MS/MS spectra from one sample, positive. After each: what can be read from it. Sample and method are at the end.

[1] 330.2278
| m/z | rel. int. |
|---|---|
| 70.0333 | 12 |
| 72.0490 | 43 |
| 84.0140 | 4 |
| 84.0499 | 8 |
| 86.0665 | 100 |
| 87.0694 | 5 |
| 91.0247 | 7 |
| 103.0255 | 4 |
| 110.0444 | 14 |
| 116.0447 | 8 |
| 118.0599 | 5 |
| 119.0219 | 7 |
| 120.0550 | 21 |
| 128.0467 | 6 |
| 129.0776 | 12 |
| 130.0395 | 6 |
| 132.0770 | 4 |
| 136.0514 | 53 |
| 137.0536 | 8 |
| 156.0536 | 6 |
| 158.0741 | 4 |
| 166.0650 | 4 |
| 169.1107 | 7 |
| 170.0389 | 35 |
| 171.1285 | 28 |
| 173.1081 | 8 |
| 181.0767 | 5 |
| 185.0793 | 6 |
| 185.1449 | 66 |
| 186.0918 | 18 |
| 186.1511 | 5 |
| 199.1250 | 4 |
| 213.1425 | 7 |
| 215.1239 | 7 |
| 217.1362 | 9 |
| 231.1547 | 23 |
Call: Best ion formula, uncertain: C17H32NO5+. This scan alone may not settle the call. Some main peaks are unassigned, so the spectrum may be mixed. Retention 155 s.

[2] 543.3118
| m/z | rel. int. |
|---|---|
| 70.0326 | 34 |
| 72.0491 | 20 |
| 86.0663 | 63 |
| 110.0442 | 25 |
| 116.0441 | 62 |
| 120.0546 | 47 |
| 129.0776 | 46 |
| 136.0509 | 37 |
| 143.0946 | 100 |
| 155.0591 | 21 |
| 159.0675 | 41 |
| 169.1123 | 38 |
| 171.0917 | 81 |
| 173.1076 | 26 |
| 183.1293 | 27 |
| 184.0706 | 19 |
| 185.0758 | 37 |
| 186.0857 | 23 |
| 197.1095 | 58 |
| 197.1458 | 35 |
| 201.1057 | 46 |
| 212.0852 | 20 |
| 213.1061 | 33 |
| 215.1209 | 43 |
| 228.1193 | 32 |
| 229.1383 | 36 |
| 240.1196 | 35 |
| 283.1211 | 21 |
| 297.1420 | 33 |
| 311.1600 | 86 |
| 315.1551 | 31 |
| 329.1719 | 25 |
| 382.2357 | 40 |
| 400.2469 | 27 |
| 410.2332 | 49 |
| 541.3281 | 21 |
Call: Fragments with one fitting formula: 173.1076 C11H13N2+, 171.0917 C11H11N2+. No confident formula. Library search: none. Retention 162 s.

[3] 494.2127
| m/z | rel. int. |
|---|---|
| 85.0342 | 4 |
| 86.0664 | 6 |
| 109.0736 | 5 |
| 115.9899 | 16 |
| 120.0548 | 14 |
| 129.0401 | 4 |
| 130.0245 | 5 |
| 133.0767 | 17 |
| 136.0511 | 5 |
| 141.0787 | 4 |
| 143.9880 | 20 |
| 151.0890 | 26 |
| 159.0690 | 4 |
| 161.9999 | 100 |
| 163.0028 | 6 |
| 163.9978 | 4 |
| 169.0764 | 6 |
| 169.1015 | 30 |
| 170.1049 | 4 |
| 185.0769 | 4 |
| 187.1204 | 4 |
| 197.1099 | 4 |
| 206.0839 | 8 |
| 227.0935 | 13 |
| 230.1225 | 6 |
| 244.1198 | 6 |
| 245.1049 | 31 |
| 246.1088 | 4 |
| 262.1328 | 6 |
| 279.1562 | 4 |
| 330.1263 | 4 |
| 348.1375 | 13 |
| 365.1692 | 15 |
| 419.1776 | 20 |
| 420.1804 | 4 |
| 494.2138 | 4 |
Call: Precursor loses C5H7NO3 to 365.1692. Fragments with one fitting formula: 169.1015 C13H13+, 120.0548 C6H6N3+. No confident formula. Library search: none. Retention 163 s.

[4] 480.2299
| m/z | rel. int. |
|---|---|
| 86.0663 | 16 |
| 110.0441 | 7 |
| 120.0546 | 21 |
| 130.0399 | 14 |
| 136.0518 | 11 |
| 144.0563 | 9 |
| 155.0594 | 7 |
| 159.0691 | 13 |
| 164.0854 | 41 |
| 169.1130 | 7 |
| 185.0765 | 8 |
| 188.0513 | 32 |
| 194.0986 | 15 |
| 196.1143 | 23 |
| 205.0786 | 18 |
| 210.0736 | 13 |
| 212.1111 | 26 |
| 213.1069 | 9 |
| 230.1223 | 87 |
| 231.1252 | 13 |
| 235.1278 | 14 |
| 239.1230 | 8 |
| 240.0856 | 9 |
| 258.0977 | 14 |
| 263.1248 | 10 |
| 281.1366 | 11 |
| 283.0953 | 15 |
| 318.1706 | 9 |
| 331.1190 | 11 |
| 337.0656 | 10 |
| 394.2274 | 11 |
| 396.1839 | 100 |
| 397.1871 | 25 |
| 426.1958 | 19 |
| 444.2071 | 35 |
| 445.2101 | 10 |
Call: Precursor loses 2 H2O to 444.2071, 3 H2O to 426.1958, C3H2O3 to 394.2274. Fragments with one fitting formula: 130.0399 C7H4N3+. No confident formula. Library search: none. Retention 165 s.

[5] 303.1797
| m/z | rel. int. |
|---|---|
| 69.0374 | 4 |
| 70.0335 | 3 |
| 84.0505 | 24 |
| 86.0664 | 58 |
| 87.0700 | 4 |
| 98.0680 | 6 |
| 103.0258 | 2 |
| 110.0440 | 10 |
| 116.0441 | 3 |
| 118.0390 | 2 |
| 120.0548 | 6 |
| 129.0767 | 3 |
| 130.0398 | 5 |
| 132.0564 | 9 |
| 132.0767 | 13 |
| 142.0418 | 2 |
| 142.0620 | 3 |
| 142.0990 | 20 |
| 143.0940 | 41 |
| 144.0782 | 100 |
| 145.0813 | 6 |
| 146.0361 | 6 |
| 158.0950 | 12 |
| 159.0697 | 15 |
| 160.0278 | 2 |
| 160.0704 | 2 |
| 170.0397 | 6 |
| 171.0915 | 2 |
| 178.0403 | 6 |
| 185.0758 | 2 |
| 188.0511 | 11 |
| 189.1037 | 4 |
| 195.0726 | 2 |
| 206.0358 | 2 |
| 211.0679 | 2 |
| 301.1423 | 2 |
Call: Fragments with one fitting formula: 130.0398 C7H4N3+, 120.0548 C6H6N3+. No confident formula. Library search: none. Retention 161 s.

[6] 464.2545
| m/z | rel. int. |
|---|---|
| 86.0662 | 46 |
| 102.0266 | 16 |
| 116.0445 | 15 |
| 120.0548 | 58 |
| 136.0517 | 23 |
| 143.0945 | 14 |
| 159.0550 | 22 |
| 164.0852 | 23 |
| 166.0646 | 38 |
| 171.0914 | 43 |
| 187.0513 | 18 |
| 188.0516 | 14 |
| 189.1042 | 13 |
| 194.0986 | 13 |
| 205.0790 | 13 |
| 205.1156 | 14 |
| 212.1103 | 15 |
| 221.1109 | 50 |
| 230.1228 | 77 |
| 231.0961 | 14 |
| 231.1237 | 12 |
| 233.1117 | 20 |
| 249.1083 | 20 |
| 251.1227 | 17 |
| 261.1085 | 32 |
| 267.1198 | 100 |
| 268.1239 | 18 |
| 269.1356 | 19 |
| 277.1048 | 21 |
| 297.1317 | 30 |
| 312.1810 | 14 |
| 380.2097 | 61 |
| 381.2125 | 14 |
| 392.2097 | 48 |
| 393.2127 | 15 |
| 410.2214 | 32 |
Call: Precursor loses 3 H2O to 410.2214. Fragments with one fitting formula: 171.0914 C11H11N2+, 120.0548 C6H6N3+. No confident formula. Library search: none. Retention 163 s.

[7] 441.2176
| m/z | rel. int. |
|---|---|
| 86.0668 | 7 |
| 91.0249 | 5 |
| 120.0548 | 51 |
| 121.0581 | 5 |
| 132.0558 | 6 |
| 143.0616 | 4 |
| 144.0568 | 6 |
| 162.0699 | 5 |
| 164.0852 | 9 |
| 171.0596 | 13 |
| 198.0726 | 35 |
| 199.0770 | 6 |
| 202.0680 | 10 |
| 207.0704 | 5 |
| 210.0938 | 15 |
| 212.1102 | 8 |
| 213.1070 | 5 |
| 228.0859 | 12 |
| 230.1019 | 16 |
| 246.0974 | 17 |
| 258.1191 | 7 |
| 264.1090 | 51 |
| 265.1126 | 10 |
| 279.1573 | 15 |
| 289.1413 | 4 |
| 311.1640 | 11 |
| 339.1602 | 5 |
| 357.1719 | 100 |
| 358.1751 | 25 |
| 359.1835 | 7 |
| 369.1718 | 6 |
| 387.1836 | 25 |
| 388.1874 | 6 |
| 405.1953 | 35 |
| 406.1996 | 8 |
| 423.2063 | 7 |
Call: Precursor loses 2 H2O to 405.1953, 3 H2O to 387.1836. Fragments with one fitting formula: 120.0548 C6H6N3+. No confident formula. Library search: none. Retention 165 s.

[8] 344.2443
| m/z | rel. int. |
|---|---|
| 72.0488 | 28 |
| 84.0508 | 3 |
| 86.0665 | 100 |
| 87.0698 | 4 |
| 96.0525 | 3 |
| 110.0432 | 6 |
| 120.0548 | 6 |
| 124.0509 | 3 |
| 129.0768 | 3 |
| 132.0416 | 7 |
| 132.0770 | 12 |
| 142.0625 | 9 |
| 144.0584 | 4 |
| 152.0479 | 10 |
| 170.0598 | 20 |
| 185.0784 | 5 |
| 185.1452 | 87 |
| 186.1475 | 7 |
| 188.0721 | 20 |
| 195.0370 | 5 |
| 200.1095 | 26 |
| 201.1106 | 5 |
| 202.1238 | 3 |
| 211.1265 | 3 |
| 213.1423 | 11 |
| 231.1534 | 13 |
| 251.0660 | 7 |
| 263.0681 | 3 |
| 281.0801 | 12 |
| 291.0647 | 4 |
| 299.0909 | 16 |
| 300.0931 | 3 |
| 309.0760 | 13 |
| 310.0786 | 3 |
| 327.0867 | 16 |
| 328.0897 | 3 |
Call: Best ion formula, uncertain: C18H34NO5+. The call may need more than this one scan. Some main peaks are unassigned, so the spectrum may be mixed. Retention 175 s.

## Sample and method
Organism or sample type: Coprinellus micaceus
Acquired on: impact HD
Material: mushroom fruiting body tissue
Extract: methanol
Setting: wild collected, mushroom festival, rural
Project: Mount Pisgah Mushrooms 2019 Samples
MassIVE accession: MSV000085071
